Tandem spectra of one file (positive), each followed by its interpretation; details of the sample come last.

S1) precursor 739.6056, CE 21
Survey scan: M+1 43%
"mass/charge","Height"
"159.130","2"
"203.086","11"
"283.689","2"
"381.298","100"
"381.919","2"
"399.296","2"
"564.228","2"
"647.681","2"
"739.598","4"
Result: A weak lead: MG 18:0, C21H42O4, [2M+Na]+. This ion alone may not settle the call. tR 5.6 min.
Peak assignments: 381.298 C21H42NaO4+; 739.598 precursor

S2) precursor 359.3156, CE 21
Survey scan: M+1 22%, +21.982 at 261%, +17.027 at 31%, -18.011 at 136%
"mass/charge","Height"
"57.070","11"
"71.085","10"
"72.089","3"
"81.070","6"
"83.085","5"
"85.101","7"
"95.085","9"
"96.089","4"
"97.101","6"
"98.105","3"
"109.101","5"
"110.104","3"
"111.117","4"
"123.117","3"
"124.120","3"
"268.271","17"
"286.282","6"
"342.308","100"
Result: The ion is C21H43O4+. Some main peaks are unassigned, so the spectrum may be mixed. tR 5.6 min.

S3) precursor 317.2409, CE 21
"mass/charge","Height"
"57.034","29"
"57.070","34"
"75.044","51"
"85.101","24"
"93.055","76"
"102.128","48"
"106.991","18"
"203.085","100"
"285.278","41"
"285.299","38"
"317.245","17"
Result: Not annotated. The spectrum may be mixed. tR 5.6 min.

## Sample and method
Sample origin: Homo sapiens; human cytomegalovirus
Acquired on: Thermo Orbitrap Exploris 240
Study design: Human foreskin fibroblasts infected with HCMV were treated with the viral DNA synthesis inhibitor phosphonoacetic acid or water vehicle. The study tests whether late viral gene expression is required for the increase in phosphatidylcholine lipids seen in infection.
Method: positive mode, reversed phase C18
Strain: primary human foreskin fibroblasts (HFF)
Material: cultured primary fibroblast cells
Dose: 100 ug/mL
Treatment: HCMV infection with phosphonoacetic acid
Time: 72 hours post infection
Dataset: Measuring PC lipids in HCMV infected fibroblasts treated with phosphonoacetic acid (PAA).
